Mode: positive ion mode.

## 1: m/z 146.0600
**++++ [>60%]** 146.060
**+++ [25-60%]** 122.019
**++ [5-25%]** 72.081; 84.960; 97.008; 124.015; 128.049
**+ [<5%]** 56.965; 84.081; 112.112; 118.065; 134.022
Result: Composition C9H8NO+; not identified further. Retention time: 135 s.

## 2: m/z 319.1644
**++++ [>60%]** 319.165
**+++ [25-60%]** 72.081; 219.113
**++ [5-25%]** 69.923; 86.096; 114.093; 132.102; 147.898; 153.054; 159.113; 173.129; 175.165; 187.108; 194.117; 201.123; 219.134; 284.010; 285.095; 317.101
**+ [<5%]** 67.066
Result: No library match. Formula candidates: C17H23N2O4+ (63% of fragment height). If C17H23N2O4+: main product ions: 219.134 C9H19N2O4+, 219.113 C12H15N2O2+, 201.123 C9H17N2O3+, 194.117 C11H16NO2+, 187.108 C8H15N2O3+, 173.129 C8H17N2O2+, 159.113 C7H15N2O2+, 153.054 C8H9O3+, 132.102 C6H14NO2+, 86.096 C5H12N+, 72.081 C4H10N+. Retention time: 135 s.

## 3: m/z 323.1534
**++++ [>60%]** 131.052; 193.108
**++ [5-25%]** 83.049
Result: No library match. Formula candidates: C15H23N4O2S+ (84% of fragment height). Top candidate: [M+H]+ of C15H22N4O2S. If C15H23N4O2S+: fragment formulas: 193.108 C9H13N4O+, 131.052 C6H11OS+, 83.049 C5H7O+. Retention time: 139 s.

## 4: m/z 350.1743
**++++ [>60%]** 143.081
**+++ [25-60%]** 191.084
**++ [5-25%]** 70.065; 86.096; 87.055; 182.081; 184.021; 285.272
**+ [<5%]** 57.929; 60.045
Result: Likely formula C14H27N3O5S ([M+H]+, ion C14H28N3O5S+). Likely class: Carboxylic acids and derivatives. Estimated probability 0.97. Retention time: 137 s.
Candidates for C14H27N3O5S [M+H]+, with the chance of each: Ser-Met-Leu, CSCCC(NC(=O)C(N)CO)C(=O)NC(CC(C)C)C(=O)O (0.20); Ser-Met-Ile, CCC(C)C(NC(=O)C(CCSC)NC(=O)C(N)CO)C(=O)O (0.10); something else (0.70)
Peaks: 60.045 C2H6NO+; 70.065 C4H8N+; 86.096 C5H12N+; 87.055 C3H7N2O+; 143.081 C6H11N2O2+; 182.081 C9H12NO3+ loss of C5H16N2O2S; 184.021 C11H6NS+ loss of C3H22N2O5; 191.084 C7H15N2O2S+ loss of C7H13NO3

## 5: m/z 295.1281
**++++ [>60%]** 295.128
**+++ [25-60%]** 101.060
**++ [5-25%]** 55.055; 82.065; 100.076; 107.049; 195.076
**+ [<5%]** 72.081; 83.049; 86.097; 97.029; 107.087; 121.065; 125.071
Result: Best ion formula, uncertain: C14H19N2O5+. Estimated probability 0.69. Retention time: 141 s.
Peaks: 55.055 C4H7+; 72.081 C4H10N+; 82.065 C5H8N+; 83.049 C5H7O+; 86.097 C5H12N+; 97.029 C5H5O2+ loss of C9H14N2O3; 100.076 C5H10NO+ loss of C9H9NO4; 101.060 C5H9O2+ loss of C9H10N2O3; 107.049 C7H7O+ loss of C7H12N2O4; 121.065 C8H9O+ loss of C6H10N2O4; 125.071 C6H9N2O+ loss of C8H10O4; 195.076 C9H11N2O3+ loss of C5H8O2; 295.128 C14H19N2O5+ precursor

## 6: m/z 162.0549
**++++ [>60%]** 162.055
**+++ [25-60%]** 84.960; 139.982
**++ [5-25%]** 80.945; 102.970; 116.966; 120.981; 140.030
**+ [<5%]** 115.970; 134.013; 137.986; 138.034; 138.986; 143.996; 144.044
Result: Reads as magnesium adduct ion (MgC3H12N3OS+). Estimated probability 0.56. Retention time: 138 s.

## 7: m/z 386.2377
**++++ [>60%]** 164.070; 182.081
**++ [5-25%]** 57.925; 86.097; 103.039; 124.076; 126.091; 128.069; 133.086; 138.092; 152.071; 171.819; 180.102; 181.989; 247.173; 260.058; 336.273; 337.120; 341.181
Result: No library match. Formula candidates: C16H36NO9+ (70% of fragment height). If C16H36NO9+: fragment formulas: 341.181 C14H29O9+, 182.081 C9H12NO3+, 180.102 C10H14NO2+, 164.070 C9H10NO2+, 152.071 C8H10NO2+, 133.086 C6H13O3+, 103.039 C4H7O3+. Neutral losses: C2H7N to 341.181. Retention time: 133 s.

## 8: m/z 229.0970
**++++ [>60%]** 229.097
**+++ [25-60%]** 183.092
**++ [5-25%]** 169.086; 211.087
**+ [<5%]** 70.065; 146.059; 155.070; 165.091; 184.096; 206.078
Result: Likely formula C13H12N2O2 ([M+H]+, ion C13H13N2O2+). Estimated probability 0.81. Retention time: 134 s.
Candidates for C13H12N2O2 [M+H]+, with the chance of each: 1,4,5,10-tetrahydrophenazine-1-carboxylic acid, O=C(O)C1C=CCC2=C1Nc1ccccc1N2 (0.44); CC1=NC(C(=O)O)Cc2c1[nH]c1ccccc21 (0.08); 2-(4,9-dihydro-3H-pyrido[3,4-b]indol-1-yl)acetic acid, O=C(O)CC1=NCCc2c1[nH]c1ccccc21 (0.07); OC1C2CC(c3nc4ccccc4nc32)C1O (0.06); something else (0.35)
Peaks: 70.065 C4H8N+ loss of C9H5NO2; 146.059 C9H8NO+ loss of C4H5NO; 183.092 C12H11N2+ loss of CH2O2; 211.087 C13H11N2O+ loss of H2O; 229.097 C13H13N2O2+ precursor

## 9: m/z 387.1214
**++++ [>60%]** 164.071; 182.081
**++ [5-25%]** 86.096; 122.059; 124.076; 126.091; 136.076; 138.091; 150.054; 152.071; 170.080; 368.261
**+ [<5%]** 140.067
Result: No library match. Formula candidates: C19H20ClN4O3+ (91% of fragment height); C18H20N4O4P+ (95% of fragment height). Fragments with one fitting formula: 152.071 C8H10NO2+, 138.091 C8H12NO+, 136.076 C8H10NO+, 126.091 C7H12NO+, 124.076 C7H10NO+, 86.096 C5H12N+. Retention time: 134 s.

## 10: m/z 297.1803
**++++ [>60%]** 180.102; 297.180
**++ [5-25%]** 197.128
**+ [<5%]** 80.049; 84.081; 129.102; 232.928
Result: Likely formula C15H24N2O4 ([M+H]+, ion C15H25N2O4+). A better scan would help confirm this. Estimated probability 0.79. Retention time: 139 s.
Peaks: 80.049 C5H6N+; 84.081 C5H10N+; 129.102 C6H13N2O+ loss of C9H12O3; 180.102 C10H14NO2+ loss of C5H11NO2; 197.128 C10H17N2O2+ loss of C5H8O2; 297.180 C15H25N2O4+ precursor

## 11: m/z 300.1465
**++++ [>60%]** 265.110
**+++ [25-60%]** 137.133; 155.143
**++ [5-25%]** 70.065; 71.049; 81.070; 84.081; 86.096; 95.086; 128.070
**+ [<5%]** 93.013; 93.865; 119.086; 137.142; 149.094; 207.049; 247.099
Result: Best ion formula, uncertain: C11H26NO6S+. Estimated probability 0.73. Retention time: 139 s.
Peaks: 71.049 C4H7O+; 81.070 C6H9+; 95.086 C7H11+; 119.086 C9H11+ loss of C2H15NO6S; 137.133 C10H17+ loss of CH9NO6S; 155.143 C10H19O+ loss of CH7NO5S; 247.099 C11H19O4S+ loss of 2 H2O + NH3; 265.110 C11H21O5S+ loss of H2O + NH3

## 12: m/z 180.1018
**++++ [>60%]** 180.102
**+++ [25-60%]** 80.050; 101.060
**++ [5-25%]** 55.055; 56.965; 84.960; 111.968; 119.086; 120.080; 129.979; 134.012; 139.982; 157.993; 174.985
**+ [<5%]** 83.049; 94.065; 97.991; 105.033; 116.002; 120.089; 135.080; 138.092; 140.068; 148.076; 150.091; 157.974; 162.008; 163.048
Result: Best ion formula, uncertain: C10H14NO2+. Estimated probability 0.84. Retention time: 136 s.
Candidates for C10H14NO2 [M]+, with the chance of each: carboxybutylpyridinium, O=C(O)CCCC[n+]1ccccc1 (0.24); something else (0.76)
Peaks: 55.055 C4H7+ loss of C6H7NO2; 80.050 C5H6N+ loss of C5H8O2; 83.049 C5H7O+ loss of C5H7NO; 94.065 C6H8N+ loss of C4H6O2; 101.060 C5H9O2+ loss of C5H5N; 105.033 C7H5O+ loss of C3H9NO; 119.086 C9H11+ loss of CH3NO2; 120.080 C8H10N+ loss of C2H4O2; 135.080 C9H11O+ loss of CH3NO; 138.092 C8H12NO+ loss of C2H2O; 148.076 C9H10NO+ loss of CH4O; 150.091 C9H12NO+ loss of CH2O; 180.102 C10H14NO2+ precursor

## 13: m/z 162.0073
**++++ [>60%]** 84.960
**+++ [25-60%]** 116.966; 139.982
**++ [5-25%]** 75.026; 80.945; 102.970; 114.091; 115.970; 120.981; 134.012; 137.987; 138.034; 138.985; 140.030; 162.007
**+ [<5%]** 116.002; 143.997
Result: Likely inorganic or metal-containing ion. Estimated probability 0.80. Retention time: 134 s.

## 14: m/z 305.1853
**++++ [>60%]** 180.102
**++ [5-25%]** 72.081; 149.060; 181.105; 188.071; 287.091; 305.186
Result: Best ion formula, uncertain: C17H25N2O3+. Estimated probability 0.70. Retention time: 138 s.
Peaks: 72.081 C4H10N+; 149.060 C9H9O2+ loss of C8H16N2O; 180.102 C10H14NO2+ loss of C7H11NO; 188.071 C11H10NO2+ loss of C6H15NO; 305.186 C17H25N2O3+ precursor

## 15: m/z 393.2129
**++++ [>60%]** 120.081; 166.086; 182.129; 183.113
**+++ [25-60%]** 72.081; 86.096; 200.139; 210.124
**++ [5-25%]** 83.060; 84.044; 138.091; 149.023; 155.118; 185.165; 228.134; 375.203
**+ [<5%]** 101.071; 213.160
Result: Tentatively Gln-Val-Phe, CC(C)C(NC(=O)C(N)CCC(N)=O)C(=O)NC(Cc1ccccc1)C(=O)O or a related isomer (C19H28N4O5, [M+H]+). Likely class: Polypeptides. Estimated probability 0.51. Retention time: 140 s.
Candidates for C19H28N4O5 [M+H]+, with the chance of each: Gln-Val-Phe, CC(C)C(NC(=O)C(N)CCC(N)=O)C(=O)NC(Cc1ccccc1)C(=O)O (0.51); something else (0.49)
Peaks: 72.081 C4H10N+; 83.060 C4H7N2+; 84.044 C4H6NO+; 86.096 C5H12N+; 101.071 C4H9N2O+; 120.081 C8H10N+; 138.091 C8H12NO+; 149.023 C8H5O3+; 155.118 C8H15N2O+; 166.086 C9H12NO2+; 182.129 C9H16N3O+; 183.113 C9H15N2O2+; 185.165 C10H21N2O+; 200.139 C9H18N3O2+ loss of C10H11NO3; 210.124 C10H16N3O2+ loss of C9H13NO3; 213.160 C11H21N2O2+ loss of C8H8N2O3; 228.134 C10H18N3O3+ loss of C9H11NO2; 375.203 C19H27N4O4+ loss of H2O

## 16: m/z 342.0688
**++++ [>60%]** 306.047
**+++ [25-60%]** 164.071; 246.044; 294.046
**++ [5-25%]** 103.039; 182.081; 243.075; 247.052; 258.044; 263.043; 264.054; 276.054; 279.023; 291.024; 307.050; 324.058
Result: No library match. No confident formula. Neutral losses: H2O to 324.058, 2 H2O to 306.047. Fragments with one fitting formula: 103.039 C4H7O3+. Retention time: 133 s.

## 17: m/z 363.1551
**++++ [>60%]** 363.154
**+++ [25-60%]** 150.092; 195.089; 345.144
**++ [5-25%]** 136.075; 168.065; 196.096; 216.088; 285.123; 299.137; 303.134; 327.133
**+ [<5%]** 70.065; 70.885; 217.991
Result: Best ion formula, uncertain: C18H23N2O6+. Another ion of the same compound would help confirm this. Estimated probability 0.60. Retention time: 138 s.
Peaks: 70.065 C4H8N+; 136.075 C8H10NO+; 150.092 C9H12NO+; 168.065 C8H10NO3+ loss of C10H13NO3; 195.089 C10H13NO3+•; 196.096 C10H14NO3+ loss of C8H9NO3; 285.123 C16H17N2O3+ loss of C2H6O3; 299.137 C14H21NO6+•; 303.134 C16H19N2O4+ loss of C2H4O2; 327.133 C18H19N2O4+ loss of 2 H2O; 345.144 C18H21N2O5+ loss of H2O; 363.154 C18H23N2O6+ precursor

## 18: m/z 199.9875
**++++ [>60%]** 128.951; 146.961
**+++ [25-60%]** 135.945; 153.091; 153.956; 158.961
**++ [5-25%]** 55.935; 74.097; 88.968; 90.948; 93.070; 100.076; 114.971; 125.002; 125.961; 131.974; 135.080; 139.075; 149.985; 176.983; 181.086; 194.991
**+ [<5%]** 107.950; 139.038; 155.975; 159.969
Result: Likely inorganic or metal-containing ion. Estimated probability 0.80. Retention time: 139 s.

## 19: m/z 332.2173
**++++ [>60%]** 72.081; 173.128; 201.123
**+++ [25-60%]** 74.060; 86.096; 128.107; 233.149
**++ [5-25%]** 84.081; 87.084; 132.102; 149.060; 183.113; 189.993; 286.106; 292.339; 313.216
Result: Likely formula C15H29N3O5 ([M+H]+, ion C15H30N3O5+). Likely class: Polypeptides. Estimated probability 0.99. Retention time: 139 s.
Candidates for C15H29N3O5 [M+H]+, with the chance of each: Val-Thr-Leu, CC(C)CC(NC(=O)C(NC(=O)C(N)C(C)C)C(C)O)C(=O)O (0.16); Val-Thr-Ile, CCC(C)C(NC(=O)C(NC(=O)C(N)C(C)C)C(C)O)C(=O)O (0.06); something else (0.78)
Peaks: 72.081 C4H10N+; 74.060 C3H8NO+; 84.081 C5H10N+; 86.096 C5H12N+; 128.107 C7H14NO+; 132.102 C6H14NO2+; 149.060 C9H9O2+ loss of C6H21N3O3; 173.128 C8H17N2O2+ loss of C7H13NO3; 183.113 C9H15N2O2+ loss of C6H15NO3; 201.123 C9H17N2O3+ loss of C6H13NO2; 233.149 C10H21N2O4+ loss of C5H9NO

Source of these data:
Organism: Rattus norvegicus
Acquired on: maXis
Study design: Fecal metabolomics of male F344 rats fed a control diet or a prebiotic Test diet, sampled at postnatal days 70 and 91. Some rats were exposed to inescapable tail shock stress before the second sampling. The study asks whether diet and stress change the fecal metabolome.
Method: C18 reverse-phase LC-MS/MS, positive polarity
Material: feces
Study: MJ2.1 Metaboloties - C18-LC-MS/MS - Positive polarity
Tags: MJ2.1 metabolites
